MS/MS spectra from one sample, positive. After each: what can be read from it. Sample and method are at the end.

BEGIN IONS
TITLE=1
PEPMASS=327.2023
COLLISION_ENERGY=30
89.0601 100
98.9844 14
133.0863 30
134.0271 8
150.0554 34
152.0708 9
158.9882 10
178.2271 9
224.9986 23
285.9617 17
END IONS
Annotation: [M+H]+ of C14H30O8; best candidate, uncertain: heptaethylene glycol, OCCOCCOCCOCCOCCOCCOCCO.
Peak formulas, by exact mass: 133.0863 C6H13O3+; 89.0601 C4H9O2+
Candidates for C14H30O8 [M+H]+, with the chance of each: heptaethylene glycol, OCCOCCOCCOCCOCCOCCOCCO (0.62); other (0.38)

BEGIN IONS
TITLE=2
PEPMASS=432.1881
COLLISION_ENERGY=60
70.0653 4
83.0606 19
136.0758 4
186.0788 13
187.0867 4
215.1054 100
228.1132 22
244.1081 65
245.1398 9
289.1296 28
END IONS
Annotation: C20H26N5O6+; most likely C20H25N5O6 as [M+H]+. No structure assigned.
Peak formulas, by exact mass: 289.1296 C14H17N4O3+; 245.1398 C13H17N4O+; 244.1081 C13H14N3O2+; 228.1132 C13H14N3O+; 215.1054 C12H13N3O+•; 186.0788 C11H10N2O+•; 136.0758 C8H10NO+; 83.0606 C4H7N2+; 70.0653 C4H8N+

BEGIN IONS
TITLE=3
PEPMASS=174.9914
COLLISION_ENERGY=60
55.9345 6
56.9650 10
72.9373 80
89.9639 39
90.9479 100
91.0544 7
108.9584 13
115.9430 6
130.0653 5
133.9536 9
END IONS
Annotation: Reads as inorganic or metal-containing ion.

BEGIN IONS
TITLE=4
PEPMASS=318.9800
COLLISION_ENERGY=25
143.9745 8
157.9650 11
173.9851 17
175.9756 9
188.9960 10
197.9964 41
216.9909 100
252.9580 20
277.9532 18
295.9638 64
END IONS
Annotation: Reads as inorganic or metal-containing ion.

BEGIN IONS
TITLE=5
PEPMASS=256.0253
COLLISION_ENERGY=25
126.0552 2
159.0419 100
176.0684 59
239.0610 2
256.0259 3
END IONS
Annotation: Mass differences fit SO3 to 176.0684. Tentative formulas, best first: C8H11NNaO5S+, score 0.24.

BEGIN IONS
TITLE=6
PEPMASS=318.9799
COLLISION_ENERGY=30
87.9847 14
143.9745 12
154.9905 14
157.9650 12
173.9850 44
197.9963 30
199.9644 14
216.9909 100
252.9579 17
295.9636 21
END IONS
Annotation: Reads as inorganic or metal-containing ion.

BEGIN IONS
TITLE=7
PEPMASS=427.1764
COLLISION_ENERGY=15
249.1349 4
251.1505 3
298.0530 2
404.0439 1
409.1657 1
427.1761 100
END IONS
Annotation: Mass differences fit H2O to 409.1657. Tentative formulas, best first: C25H23N4O3+, score 0.26.

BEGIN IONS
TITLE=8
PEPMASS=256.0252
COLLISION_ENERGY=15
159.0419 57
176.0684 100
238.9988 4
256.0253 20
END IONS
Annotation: Mass differences fit SO3 to 176.0684. Tentative formulas, best first: C8H11NNaO5S+, score 0.46.

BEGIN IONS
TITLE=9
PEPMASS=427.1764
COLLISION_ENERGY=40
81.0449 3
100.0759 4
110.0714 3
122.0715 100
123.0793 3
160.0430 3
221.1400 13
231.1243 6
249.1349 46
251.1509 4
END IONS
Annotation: Tentative formulas, best first: C17H27N6O5S+, score 0.67; C25H23N4O3+, score 0.33. The first would be C17H26N6O5S as [M+H]+. Assuming C17H27N6O5S+: peaks explained: 251.1509 C12H19N4O2+, 249.1349 C12H17N4O2+, 231.1243 C12H15N4O+, 122.0715 C6H8N3+, 100.0759 C5H10NO+.

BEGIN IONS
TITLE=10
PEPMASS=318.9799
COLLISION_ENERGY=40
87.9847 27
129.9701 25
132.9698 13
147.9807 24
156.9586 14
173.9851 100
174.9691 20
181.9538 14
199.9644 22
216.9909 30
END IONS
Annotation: Reads as inorganic or metal-containing ion.

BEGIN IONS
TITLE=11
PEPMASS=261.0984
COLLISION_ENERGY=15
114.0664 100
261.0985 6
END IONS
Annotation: C12H13N4O3+; most likely C12H12N4O3 as [M+H]+. No structure assigned.
Peak formulas, by exact mass: 261.0985 precursor; 114.0664 C4H8N3O+

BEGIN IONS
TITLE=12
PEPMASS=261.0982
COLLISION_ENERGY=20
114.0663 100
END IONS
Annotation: Tentative composition C12H13N4O3+. This scan alone may not settle the call.
Peak formulas, by exact mass: 114.0663 C4H8N3O+

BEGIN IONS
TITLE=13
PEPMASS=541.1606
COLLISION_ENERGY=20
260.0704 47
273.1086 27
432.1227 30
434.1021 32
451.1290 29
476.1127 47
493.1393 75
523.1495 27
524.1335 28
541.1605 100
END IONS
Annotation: Mass differences fit NH3 to 524.1335, H2O to 523.1495. Tentative formulas, best first: C30H25N2O8+, score 0.39.

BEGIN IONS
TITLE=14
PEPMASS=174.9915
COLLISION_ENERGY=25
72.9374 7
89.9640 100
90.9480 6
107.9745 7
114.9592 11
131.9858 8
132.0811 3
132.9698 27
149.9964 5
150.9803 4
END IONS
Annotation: Reads as inorganic or metal-containing ion.

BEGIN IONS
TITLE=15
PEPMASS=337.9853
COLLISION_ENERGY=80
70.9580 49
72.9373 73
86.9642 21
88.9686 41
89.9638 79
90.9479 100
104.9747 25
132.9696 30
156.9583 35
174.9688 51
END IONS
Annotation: Reads as inorganic or metal-containing ion.

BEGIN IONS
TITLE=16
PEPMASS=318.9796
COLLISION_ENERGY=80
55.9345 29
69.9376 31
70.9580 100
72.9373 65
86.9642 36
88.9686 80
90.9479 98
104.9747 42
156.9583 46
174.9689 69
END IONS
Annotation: Reads as inorganic or metal-containing ion.

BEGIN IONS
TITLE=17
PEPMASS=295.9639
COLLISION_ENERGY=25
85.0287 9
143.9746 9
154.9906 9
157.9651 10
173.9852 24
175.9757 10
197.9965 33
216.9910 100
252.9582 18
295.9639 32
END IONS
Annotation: Likely iron adduct ion: FeC13H6NO4+.

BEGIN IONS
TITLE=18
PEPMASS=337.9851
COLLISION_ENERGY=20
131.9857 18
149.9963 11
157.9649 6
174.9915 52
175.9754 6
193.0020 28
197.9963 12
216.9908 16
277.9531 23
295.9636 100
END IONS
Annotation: Reads as inorganic or metal-containing ion. This scan alone may not settle the call.

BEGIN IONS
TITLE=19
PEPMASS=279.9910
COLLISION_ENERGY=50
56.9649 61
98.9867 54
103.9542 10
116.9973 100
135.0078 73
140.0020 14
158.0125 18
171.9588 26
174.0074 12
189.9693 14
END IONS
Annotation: Reads as inorganic or metal-containing ion.

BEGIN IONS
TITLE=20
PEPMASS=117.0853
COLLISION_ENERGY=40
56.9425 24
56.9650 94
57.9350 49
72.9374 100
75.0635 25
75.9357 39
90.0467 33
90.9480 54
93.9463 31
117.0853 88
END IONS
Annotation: Unknown.

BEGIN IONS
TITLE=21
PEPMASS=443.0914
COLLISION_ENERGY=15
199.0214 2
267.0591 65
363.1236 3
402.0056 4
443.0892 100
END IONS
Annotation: C15H20N2NaO12+; most likely C15H20N2O12 as [M+Na]+. No structure assigned. This scan alone may not settle the call.
Peak formulas, by exact mass: 443.0892 precursor; 267.0591 C9H12N2NaO6+

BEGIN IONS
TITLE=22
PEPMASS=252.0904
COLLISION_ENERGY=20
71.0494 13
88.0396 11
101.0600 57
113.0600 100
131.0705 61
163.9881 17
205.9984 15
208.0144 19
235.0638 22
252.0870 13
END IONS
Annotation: C9H18NO5S+; most likely C9H17NO5S as [M+H]+. No structure assigned. This scan alone may not settle the call.
Peak formulas, by exact mass: 235.0638 C9H15O5S+; 131.0705 C6H11O3+; 113.0600 C6H9O2+; 101.0600 C5H9O2+; 88.0396 C3H6NO2+; 71.0494 C4H7O+

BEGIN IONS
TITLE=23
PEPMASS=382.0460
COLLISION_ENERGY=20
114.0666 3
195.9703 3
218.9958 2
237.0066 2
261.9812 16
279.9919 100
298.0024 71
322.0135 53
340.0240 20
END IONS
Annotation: Not annotated.

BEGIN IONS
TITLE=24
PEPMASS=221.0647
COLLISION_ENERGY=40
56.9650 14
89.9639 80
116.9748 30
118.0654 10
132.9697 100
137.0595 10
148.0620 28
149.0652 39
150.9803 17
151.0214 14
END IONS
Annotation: Low-mass fragments fit 148.0620 C6H6N5+.

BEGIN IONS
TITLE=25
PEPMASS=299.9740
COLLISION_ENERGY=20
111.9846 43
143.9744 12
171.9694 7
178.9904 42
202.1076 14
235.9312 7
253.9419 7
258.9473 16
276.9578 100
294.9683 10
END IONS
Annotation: Reads as inorganic or metal-containing ion.

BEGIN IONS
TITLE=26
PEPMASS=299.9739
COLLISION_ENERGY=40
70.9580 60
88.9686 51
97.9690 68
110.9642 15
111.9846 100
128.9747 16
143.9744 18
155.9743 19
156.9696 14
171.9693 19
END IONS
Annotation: Reads as inorganic or metal-containing ion.

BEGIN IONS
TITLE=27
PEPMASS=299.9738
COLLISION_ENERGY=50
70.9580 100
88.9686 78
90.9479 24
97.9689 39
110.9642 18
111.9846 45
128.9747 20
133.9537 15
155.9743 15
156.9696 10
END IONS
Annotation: Reads as inorganic or metal-containing ion.

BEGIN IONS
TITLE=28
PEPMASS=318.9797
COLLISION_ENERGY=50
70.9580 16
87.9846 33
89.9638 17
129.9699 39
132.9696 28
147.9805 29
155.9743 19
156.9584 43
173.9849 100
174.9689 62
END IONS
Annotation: Reads as inorganic or metal-containing ion.

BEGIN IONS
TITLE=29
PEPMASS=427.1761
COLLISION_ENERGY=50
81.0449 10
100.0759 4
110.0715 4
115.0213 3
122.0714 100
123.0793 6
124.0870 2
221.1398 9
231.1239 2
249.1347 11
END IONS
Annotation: Low-mass fragments fit 122.0714 C6H8N3+, 81.0449 C4H5N2+. Tentative formulas, best first: C17H27N6O5S+, score 0.25.

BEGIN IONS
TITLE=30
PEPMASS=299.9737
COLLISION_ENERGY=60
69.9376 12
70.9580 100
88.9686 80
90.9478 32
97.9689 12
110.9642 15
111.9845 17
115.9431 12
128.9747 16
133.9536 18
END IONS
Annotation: Reads as inorganic or metal-containing ion.

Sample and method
Study organism: Homo sapiens
Project: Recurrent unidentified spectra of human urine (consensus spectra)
